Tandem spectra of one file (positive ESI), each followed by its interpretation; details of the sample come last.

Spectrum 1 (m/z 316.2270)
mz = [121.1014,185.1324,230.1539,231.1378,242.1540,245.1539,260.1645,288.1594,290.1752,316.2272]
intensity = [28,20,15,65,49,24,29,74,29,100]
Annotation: Best ion formula, uncertain: C20H30NO2+. This spectrum alone may not be enough to confirm it. (p = 0.67). Observed at 8.2 min.

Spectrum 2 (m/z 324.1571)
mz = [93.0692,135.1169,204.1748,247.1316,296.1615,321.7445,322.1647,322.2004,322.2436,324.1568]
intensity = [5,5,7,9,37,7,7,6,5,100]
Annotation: C18H23NNaO3+; most likely C18H23NO3 as [M+Na]+. No structure assigned. Another ion of the same compound would help confirm this. (p = 0.85). Observed at 9.0 min.

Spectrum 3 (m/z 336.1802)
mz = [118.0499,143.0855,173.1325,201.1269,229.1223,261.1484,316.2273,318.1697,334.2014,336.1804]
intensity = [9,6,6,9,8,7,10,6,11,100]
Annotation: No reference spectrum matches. Formula: undetermined. Losses from the precursor: H2O to 318.1697, C2H5NO2 to 261.1484. Small ions: 173.1325 C13H17+, 143.0855 C11H11+, 118.0499 C4H8NO3+. Observed at 8.3 min.

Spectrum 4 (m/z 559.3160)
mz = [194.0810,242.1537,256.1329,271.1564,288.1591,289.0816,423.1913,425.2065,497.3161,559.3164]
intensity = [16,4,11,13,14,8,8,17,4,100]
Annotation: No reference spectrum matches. Formula: undetermined. Observed at 8.5 min.

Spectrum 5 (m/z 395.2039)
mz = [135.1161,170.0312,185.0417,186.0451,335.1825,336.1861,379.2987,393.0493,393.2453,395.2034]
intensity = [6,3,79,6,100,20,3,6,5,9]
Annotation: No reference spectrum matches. Formula candidates: C19H32NaO7+, score 0.20. Losses from the precursor: C2H4O2 to 335.1825. Observed at 8.8 min.

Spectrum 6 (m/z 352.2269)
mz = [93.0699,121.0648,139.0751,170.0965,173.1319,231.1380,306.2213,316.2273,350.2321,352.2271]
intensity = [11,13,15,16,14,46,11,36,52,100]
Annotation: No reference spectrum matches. Formula: undetermined. Losses from the precursor: CH2O2 to 306.2213. Small ions: 173.1319 C13H17+, 170.0965 C12H12N+, 121.0648 C8H9O+, 93.0699 C7H9+. Observed at 8.4 min.

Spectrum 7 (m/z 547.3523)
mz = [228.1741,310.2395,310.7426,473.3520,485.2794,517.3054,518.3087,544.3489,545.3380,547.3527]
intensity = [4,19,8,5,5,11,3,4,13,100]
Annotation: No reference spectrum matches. Formula candidates: C34H47N2O4+, score 0.75. Losses from the precursor: C2H2O3 to 473.3520. Observed at 9.1 min.

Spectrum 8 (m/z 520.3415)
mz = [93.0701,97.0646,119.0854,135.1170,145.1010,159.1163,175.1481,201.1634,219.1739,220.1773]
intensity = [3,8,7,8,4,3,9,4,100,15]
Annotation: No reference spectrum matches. Formula candidates: C33H46NO4+, score 0.61. If C33H46NO4+: peaks explained: 219.1739 C15H23O+, 175.1481 C13H19+, 119.0854 C9H11+, 97.0646 C6H9O+. Observed at 9.0 min.

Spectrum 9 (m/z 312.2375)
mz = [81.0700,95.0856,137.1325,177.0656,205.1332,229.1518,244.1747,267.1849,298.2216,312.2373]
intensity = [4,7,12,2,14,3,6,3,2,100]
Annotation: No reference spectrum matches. Formula: undetermined. Losses from the precursor: C5H8 to 244.1747. Small ions: 137.1325 C10H17+, 95.0856 C7H11+, 81.0700 C6H9+. Observed at 8.5 min.

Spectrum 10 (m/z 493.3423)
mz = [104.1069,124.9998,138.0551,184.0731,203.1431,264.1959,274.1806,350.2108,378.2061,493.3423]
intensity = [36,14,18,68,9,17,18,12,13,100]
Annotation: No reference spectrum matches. Formula: undetermined. Small ions: 138.0551 C7H8NO2+, 104.1069 C5H14NO+. Observed at 8.9 min.

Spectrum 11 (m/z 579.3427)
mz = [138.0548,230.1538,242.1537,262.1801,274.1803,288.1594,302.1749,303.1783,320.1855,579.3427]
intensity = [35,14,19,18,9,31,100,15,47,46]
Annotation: Assigned ions: 320.1855 C18H26NO4+, 302.1749 C18H24NO3+. Best ion formula, uncertain: C34H47N2O6+. (p = 0.65). Observed at 8.3 min.

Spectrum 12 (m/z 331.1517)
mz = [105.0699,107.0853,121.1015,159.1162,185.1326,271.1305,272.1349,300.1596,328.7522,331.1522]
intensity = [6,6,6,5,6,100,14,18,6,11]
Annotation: Best ion formula, uncertain: C17H24NaO5+. (p = 0.51). Observed at 8.7 min.

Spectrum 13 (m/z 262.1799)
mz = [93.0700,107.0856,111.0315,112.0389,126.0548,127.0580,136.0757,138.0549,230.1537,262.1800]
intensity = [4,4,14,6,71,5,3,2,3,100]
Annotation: Fragment formulas: 126.0548 C6H8NO2+, 112.0389 C5H6NO2+, 107.0856 C8H11+. C16H24NO2+; most likely C16H23NO2 as [M+H]+. No structure assigned. (p = 0.85). Observed at 8.6 min.

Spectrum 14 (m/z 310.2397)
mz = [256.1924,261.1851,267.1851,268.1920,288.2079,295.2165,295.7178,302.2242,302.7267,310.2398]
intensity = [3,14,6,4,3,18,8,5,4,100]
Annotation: Likely calcium adduct ion: CaC15H34N4+. (p = 0.51). Observed at 9.0 min.

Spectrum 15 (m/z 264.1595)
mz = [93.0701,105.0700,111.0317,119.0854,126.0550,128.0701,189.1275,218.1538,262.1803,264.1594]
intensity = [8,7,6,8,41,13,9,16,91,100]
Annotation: C15H22NO3+; most likely C15H21NO3 as [M+H]+. No structure assigned. Observed at 8.2 min.

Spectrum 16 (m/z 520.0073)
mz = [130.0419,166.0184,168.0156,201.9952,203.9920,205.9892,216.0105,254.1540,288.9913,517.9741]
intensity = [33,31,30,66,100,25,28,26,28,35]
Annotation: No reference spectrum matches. Formula: undetermined. Observed at 8.1 min.

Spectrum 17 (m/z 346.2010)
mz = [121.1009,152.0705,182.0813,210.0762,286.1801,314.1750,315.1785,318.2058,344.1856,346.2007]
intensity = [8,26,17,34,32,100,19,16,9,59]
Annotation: Assigned ions: 314.1750 C19H24NO3+, 210.0762 C10H12NO4+. Best ion formula, uncertain: C20H28NO4+. (p = 0.51). Observed at 8.8 min.

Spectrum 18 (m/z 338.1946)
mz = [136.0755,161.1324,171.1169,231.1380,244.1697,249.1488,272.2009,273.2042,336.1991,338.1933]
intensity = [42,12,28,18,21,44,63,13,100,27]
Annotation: Best ion formula, uncertain: C18H28NO5+. Observed at 8.1 min.

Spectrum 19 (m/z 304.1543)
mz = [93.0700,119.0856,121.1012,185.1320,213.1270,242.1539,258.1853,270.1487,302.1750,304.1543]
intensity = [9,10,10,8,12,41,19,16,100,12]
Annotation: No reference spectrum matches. Formula: undetermined. Small ions: 119.0856 C9H11+, 93.0700 C7H9+. Observed at 8.2 min.

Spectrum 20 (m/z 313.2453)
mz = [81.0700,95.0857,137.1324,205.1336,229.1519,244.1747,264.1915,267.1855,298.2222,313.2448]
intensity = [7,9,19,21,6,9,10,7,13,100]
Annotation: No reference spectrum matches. Formula: undetermined. Small ions: 95.0857 C7H11+, 81.0700 C6H9+. Observed at 8.5 min.

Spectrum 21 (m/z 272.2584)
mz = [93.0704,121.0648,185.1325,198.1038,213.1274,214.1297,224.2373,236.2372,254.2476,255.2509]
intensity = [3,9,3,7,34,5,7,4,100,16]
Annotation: Best ion formula, uncertain: C16H34NO2+. Another ion of the same compound would help confirm this. (p = 0.84). Observed at 8.3 min.

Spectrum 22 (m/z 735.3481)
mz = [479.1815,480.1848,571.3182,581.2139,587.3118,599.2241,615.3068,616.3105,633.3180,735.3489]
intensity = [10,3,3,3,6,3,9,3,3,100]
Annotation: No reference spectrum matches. Formula candidates: C40H51N2O11+, score 0.44. Observed at 8.6 min.

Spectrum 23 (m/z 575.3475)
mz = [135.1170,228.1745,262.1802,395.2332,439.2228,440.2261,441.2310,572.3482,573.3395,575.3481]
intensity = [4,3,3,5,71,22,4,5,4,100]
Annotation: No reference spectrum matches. Formula candidates: C35H47N2O5+, score 0.12. Observed at 8.6 min.

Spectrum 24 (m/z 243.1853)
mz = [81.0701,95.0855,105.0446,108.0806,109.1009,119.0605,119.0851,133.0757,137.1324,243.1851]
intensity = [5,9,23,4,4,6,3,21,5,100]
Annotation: C16H23N2+; most likely C16H22N2 as [M+H]+. No structure assigned. (p = 0.76). Observed at 9.0 min.

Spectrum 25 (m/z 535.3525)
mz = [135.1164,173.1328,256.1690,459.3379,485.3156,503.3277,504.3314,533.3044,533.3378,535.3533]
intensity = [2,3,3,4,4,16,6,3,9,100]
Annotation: Fragments: 503.3277 C32H43N2O3+, 459.3379 C31H43N2O+. C33H47N2O4+; most likely C33H46N2O4 as [M+H]+. No structure assigned. (p = 0.82). Observed at 8.8 min.

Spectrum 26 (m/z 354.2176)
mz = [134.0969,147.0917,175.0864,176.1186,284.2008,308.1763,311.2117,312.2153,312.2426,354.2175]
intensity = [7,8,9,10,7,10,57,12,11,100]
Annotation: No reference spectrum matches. Formula candidates: C21H28N3O2+, score 0.35. Losses from the precursor: HNCO to 311.2117, C2H6O to 308.1763. Small ions: 147.0917 C9H11N2+, 134.0969 C9H12N+. Observed at 8.1 min.

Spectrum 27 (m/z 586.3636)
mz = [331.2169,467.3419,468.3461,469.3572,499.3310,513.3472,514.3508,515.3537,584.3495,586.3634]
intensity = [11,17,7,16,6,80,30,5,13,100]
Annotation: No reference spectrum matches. Formula candidates: C34H53NO5P+, score 0.13. Observed at 8.7 min.

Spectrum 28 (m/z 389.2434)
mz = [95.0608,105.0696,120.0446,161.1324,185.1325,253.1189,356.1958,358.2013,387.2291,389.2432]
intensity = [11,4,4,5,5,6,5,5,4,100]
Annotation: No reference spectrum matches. Formula candidates: C22H33N2O4+, score 0.79. If right, neutral C22H32N2O4, [M+H]+. Losses from the precursor: CH5N to 358.2013. Small ions: 161.1324 C12H17+, 105.0696 C8H9+, 95.0608 C5H7N2+. Observed at 8.3 min.

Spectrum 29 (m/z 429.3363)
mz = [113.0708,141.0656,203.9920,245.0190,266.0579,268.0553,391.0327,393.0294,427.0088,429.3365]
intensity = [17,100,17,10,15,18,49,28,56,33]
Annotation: Composition C28H45O3+; not identified further. This scan alone may not settle the call. Much of the strong signal is not assigned to this ion. Observed at 9.1 min.

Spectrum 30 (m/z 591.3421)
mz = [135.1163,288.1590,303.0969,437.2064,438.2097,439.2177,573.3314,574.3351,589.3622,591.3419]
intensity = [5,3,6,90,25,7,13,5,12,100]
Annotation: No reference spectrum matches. Formula: undetermined. Losses from the precursor: H2O to 573.3314. Observed at 9.0 min.

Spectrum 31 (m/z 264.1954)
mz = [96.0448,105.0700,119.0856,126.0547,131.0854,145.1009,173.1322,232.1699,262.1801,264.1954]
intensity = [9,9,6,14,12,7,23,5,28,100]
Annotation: Fragments: 173.1322 C13H17+, 131.0854 C10H11+, 126.0547 C6H8NO2+, 105.0700 C8H9+. C16H26NO2+; most likely C16H25NO2 as [M+H]+. No structure assigned. (p = 0.84). Observed at 8.8 min.

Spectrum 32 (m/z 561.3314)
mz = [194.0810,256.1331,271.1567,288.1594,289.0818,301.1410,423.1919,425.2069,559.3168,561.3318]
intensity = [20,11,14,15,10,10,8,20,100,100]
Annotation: Best ion formula, uncertain: C34H45N2O5+. Observed at 8.5 min.

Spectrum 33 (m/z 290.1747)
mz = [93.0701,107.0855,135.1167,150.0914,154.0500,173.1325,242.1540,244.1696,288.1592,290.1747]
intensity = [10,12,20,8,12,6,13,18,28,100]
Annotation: Composition C17H24NO3+; not identified further. (p = 1.00). Observed at 8.3 min.

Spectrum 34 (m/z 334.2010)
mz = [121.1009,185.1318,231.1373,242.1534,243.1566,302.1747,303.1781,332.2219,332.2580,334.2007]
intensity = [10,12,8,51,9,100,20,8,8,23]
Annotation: C19H28NO4+; most likely C19H27NO4 as [M+H]+. No structure assigned. (p = 0.77). Observed at 9.2 min.

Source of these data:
Organism: Dysidea (sponge)
Preparation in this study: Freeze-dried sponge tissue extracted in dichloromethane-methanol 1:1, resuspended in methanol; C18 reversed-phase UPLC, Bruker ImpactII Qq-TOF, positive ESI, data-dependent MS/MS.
Sample metadata: material: frozen sponge tissue; method: C18 reversed phase, positive ESI, Bruker ImpactII Qq-TOF; setting: Solomon Islands; extract: dichloromethane-methanol (1:1)
Dataset: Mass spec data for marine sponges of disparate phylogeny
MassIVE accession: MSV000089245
